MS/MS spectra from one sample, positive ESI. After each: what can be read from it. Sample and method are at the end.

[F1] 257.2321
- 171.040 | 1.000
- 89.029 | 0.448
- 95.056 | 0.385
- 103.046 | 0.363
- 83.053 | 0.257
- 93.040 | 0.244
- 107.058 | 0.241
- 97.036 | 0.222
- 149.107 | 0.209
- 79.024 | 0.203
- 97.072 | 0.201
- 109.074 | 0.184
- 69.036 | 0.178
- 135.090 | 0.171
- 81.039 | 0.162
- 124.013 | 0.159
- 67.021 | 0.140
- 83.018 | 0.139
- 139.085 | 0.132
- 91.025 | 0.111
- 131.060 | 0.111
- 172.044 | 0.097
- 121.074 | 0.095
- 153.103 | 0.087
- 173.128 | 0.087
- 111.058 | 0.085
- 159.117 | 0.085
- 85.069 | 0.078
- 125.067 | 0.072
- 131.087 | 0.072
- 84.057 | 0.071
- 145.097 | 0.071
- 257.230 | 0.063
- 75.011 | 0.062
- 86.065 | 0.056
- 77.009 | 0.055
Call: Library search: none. Formula: undetermined. Elutes at 6.2 min.

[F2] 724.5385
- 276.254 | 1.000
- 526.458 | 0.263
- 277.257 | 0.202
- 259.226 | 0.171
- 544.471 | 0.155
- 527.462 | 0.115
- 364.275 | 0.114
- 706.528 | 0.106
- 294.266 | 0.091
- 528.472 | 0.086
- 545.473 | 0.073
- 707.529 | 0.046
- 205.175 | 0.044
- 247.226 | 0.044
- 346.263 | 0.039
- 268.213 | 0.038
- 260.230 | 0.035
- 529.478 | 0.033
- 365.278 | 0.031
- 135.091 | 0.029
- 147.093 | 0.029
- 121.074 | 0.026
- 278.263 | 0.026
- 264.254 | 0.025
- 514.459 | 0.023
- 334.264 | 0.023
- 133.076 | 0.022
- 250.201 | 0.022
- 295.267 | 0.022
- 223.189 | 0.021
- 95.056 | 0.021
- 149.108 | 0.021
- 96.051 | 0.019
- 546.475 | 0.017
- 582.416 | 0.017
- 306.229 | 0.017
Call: Ion C41H74NO9+, likely [M+H]+ of C41H73NO9; structure open. Elutes at 6.5 min.
Annotated peaks: m/z 706.528 C41H72NO8+ (loss of H2O); m/z 544.471 C35H62NO3+; m/z 364.275 C26H36O+•; m/z 276.254 C15H34NO3+; m/z 259.226 C15H31O3+; m/z 247.226 C14H31O3+

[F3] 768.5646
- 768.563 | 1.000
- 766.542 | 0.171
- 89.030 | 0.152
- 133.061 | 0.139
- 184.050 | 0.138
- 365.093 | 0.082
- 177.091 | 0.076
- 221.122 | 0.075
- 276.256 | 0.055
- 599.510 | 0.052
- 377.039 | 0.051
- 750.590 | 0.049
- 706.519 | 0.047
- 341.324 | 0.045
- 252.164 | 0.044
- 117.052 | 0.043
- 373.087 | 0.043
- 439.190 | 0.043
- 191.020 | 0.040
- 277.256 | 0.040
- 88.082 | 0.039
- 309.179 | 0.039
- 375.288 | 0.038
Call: Ion formula probably C43H78NO10+. This scan alone may not settle the call. Elutes at 6.6 min.

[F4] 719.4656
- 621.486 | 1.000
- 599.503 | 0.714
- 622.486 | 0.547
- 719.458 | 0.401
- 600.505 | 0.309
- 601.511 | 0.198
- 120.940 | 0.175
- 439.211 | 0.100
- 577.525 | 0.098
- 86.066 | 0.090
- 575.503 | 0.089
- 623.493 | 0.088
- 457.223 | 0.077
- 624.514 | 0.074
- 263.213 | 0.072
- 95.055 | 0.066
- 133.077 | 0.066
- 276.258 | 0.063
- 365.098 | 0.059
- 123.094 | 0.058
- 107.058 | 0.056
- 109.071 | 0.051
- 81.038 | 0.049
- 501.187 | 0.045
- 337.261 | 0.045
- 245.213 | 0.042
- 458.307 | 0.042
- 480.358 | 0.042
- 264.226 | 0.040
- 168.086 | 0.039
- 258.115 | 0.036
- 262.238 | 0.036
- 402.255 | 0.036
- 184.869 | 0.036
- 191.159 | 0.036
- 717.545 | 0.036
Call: Ion formula probably C39H69NaO8P+. Elutes at 6.7 min.
Annotated peaks: m/z 719.458 precursor; m/z 621.486 C39H66NaO4+ (loss of H3PO4); m/z 599.503 C37H68NaO4+

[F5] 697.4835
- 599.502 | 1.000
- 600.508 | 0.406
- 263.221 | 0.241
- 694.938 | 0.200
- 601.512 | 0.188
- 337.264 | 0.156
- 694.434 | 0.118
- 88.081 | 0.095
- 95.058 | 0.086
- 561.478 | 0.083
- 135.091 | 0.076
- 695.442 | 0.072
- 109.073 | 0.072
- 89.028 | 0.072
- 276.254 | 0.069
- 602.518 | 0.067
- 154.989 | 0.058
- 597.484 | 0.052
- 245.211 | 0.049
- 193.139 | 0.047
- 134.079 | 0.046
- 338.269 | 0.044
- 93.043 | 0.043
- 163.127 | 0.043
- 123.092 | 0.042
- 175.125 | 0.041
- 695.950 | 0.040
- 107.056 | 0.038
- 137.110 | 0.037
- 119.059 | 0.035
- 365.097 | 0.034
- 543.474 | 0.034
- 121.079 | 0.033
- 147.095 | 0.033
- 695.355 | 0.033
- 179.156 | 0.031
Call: Ion C39H70O8P+, likely [M+H]+ of C39H69O8P; structure open. Class: Glycerophospholipids. Elutes at 6.6 min.
Annotated peaks: m/z 599.502 C39H67O4+ (loss of H3PO4); m/z 263.221 C14H31O4+; m/z 245.211 C14H29O3+; m/z 154.989 C6H4O3P+

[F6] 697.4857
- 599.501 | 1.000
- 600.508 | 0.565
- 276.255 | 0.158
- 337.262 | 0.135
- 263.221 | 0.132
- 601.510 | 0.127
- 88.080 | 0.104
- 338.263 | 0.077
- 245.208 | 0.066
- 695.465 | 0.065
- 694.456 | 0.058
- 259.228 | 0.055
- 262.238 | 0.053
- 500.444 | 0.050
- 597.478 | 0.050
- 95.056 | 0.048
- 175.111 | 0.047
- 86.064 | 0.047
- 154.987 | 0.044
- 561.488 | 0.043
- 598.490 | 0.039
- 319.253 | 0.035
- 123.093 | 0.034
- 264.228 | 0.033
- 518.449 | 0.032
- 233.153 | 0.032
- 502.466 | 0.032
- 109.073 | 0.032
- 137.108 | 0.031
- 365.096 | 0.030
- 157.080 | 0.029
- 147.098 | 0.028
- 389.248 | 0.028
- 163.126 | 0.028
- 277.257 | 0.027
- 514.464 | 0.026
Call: Likely the lipid PA 36:4 (C39H69O8P, [M+H]+). Elutes at 6.6 min.
Annotated peaks: m/z 600.508 C39H68O4+•; m/z 599.501 C39H67O4+ (loss of H3PO4); m/z 561.488 C36H65O4+; m/z 263.221 C14H31O4+; m/z 259.228 C15H31O3+; m/z 175.111 C12H15O+

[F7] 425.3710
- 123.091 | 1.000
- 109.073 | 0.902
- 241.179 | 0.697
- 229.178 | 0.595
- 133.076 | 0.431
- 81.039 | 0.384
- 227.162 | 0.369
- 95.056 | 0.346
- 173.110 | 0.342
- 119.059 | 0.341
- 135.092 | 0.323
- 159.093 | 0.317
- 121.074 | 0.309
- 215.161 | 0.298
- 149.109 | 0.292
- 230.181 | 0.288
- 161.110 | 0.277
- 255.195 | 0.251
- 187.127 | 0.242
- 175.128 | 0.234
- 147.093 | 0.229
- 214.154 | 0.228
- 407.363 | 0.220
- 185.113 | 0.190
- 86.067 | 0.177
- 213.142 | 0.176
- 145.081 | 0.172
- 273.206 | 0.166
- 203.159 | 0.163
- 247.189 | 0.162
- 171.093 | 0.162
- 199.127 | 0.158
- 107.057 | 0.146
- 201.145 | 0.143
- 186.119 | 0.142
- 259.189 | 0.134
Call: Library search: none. Formula: undetermined. Fragments with one fitting formula: 135.092 C8H11N2+, 133.076 C8H9N2+, 123.091 C7H11N2+. Elutes at 6.3 min.

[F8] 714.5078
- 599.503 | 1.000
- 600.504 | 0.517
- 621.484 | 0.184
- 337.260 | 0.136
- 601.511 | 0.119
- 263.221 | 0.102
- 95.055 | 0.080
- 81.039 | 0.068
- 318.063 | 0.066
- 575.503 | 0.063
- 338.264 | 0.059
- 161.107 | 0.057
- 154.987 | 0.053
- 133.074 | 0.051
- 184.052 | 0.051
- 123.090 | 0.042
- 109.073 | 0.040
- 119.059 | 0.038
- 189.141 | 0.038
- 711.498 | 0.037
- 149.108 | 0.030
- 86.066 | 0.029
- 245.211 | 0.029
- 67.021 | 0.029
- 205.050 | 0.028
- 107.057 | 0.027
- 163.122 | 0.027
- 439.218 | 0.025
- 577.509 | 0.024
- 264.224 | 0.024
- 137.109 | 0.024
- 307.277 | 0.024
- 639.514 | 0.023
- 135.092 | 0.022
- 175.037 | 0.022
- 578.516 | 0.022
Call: Ion formula probably C39H73NO8P+. Elutes at 6.5 min.
Annotated peaks: m/z 621.484 C34H70O7P+ (loss of C5H3NO); m/z 575.503 C37H67O4+; m/z 263.221 C14H31O4+

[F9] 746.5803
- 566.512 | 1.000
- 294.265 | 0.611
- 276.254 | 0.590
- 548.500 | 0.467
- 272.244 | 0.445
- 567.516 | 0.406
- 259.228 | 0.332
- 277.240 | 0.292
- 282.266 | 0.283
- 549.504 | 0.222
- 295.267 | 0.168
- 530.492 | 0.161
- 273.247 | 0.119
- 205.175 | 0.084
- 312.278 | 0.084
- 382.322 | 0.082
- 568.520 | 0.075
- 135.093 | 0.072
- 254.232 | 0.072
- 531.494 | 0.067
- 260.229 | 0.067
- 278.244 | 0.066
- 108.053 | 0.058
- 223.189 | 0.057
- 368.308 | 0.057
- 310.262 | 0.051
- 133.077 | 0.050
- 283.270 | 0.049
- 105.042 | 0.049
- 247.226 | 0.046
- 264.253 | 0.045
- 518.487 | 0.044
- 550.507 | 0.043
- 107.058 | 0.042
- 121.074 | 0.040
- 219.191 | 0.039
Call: A weak lead: HexCer 35:1;O4, C41H79NO10, [M+H]+. Elutes at 6.5 min.
Annotated peaks: m/z 566.512 C35H68NO4+; m/z 277.240 C18H31NO+•; m/z 276.254 C15H34NO3+; m/z 259.228 C15H31O3+; m/z 247.226 C14H31O3+

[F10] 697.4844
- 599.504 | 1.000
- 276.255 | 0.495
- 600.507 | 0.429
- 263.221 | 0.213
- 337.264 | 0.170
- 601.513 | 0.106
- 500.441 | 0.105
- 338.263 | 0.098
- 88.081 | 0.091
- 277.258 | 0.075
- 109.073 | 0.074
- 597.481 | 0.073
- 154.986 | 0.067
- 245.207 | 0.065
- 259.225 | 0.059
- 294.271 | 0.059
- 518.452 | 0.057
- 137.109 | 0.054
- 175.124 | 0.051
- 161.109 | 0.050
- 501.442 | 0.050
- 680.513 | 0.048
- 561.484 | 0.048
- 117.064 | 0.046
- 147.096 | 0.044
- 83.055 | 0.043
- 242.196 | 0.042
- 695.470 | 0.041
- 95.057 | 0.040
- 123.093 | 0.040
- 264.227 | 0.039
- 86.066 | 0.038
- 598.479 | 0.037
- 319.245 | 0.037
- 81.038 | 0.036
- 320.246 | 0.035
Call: Likely the lipid PA 36:4 (C39H69O8P, [M+H]+). Elutes at 6.6 min.
Annotated peaks: m/z 599.504 C39H67O4+ (loss of H3PO4); m/z 263.221 C14H31O4+

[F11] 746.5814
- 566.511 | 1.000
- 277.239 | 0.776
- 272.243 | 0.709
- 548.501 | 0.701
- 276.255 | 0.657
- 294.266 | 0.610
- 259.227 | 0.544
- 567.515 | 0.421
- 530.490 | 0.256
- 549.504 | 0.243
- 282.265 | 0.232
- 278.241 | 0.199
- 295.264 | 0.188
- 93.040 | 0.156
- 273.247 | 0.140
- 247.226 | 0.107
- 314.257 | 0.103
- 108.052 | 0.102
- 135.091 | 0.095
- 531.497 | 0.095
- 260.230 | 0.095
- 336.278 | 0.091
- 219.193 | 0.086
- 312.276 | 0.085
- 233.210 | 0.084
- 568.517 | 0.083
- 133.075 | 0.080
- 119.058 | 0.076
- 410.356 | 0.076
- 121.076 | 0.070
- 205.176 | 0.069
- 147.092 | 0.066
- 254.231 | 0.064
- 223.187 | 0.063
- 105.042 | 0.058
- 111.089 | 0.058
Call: A weak lead: HexCer 35:1;O4, C41H79NO10, [M+H]+. Elutes at 6.5 min.
Annotated peaks: m/z 566.511 C35H68NO4+; m/z 548.501 C35H66NO3+; m/z 531.497 C32H67O5+; m/z 295.264 C19H35O2+; m/z 277.239 C18H31NO+•; m/z 276.255 C15H34NO3+; m/z 259.227 C15H31O3+; m/z 247.226 C14H31O3+; m/z 233.210 C13H29O3+

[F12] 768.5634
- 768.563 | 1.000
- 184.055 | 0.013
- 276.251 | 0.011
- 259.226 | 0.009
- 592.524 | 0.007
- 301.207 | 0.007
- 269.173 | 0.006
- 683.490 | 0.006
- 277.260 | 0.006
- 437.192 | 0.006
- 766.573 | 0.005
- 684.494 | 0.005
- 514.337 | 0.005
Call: Ion formula probably C43H78NO10+. This scan alone may not settle the call. Elutes at 6.5 min.

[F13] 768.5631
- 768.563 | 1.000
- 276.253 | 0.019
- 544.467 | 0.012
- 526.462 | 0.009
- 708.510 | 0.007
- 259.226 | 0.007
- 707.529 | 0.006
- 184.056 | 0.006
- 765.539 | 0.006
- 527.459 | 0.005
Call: Ion formula probably C43H78NO10+. This scan alone may not settle the call. Elutes at 6.5 min.
Annotated peaks: m/z 768.563 precursor; m/z 707.529 C41H73NO8+•; m/z 526.462 C35H60NO2+; m/z 276.253 C15H34NO3+; m/z 259.226 C15H31O3+

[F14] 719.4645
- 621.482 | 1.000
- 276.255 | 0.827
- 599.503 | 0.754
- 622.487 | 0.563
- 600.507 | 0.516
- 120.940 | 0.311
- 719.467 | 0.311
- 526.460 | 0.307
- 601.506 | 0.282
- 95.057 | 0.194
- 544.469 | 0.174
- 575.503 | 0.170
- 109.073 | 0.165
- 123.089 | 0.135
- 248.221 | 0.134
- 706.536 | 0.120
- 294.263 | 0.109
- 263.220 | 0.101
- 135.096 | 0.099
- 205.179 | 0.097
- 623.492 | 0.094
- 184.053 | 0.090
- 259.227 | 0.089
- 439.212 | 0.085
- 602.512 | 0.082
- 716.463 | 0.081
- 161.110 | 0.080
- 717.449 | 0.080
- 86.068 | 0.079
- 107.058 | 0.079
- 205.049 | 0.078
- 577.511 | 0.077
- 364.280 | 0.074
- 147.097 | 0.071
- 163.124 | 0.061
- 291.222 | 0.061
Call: Ion C39H69NaO8P+, likely [M+Na]+ of C39H69O8P; structure open. Elutes at 6.6 min.

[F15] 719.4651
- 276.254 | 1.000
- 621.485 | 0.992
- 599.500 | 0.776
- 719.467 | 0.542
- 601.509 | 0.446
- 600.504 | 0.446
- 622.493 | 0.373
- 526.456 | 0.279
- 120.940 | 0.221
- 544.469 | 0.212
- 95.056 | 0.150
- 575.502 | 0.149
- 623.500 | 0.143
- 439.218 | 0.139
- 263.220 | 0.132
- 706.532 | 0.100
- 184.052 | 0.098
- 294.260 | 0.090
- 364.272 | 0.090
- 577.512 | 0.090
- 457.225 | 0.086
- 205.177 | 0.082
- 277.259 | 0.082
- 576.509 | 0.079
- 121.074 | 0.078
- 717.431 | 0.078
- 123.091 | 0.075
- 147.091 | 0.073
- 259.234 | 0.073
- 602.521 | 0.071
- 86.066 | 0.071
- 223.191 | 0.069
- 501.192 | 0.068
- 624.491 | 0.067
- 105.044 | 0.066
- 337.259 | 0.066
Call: Composition C39H69NaO8P+; not identified further. Elutes at 6.5 min.

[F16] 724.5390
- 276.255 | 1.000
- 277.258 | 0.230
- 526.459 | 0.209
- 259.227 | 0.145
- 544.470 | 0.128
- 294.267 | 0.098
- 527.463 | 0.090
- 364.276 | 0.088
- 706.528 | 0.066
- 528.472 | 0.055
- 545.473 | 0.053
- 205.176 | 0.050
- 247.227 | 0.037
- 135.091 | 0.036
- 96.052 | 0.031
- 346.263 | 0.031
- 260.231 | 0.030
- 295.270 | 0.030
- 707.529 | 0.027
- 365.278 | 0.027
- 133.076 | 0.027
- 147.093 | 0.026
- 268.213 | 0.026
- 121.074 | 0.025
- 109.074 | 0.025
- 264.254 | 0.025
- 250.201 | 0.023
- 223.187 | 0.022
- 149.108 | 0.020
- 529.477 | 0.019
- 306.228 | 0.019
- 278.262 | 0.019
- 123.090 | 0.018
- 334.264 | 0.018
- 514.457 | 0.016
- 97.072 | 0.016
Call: Ion C41H74NO9+, likely [M+H]+ of C41H73NO9; structure open. Elutes at 6.5 min.
Annotated peaks: m/z 706.528 C41H72NO8+ (loss of H2O); m/z 276.255 C15H34NO3+; m/z 259.227 C15H31O3+

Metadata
Organism listed for the study: Several mushrooms species
Mass spectrometer: impact HD
Study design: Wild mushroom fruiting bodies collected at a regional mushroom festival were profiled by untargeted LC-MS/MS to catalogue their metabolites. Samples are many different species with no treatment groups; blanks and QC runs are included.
Extract: methanol
Material: mushroom fruiting body tissue
Setting: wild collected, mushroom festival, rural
Dataset: Mount Pisgah Mushrooms 2019 Samples
Tags: Mushrooms, Mount Pisgah
